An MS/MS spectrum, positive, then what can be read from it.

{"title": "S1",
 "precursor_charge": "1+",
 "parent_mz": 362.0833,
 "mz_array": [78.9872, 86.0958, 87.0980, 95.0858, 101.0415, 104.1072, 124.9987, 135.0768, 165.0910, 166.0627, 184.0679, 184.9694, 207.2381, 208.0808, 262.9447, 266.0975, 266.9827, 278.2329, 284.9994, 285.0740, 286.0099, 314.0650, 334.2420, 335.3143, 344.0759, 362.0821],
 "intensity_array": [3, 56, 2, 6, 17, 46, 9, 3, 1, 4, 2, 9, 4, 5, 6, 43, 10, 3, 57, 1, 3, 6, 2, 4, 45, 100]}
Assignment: Ranked ion formulas (unconfirmed): C21H16NO3S+ (67% of fragment height). Small ions: 104.1072 C5H14NO+, 95.0858 C7H11+, 86.0958 C5H12N+. Often a marker: 104.1072 (choline), 86.0958 (leucine or isoleucine immonium); isomers are possible. RT = 2109 s

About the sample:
Sample origin: Homo sapiens
Acquired on: 6545 Q-TOF LC/MS
Sample: dose: 12 uL injection
Title: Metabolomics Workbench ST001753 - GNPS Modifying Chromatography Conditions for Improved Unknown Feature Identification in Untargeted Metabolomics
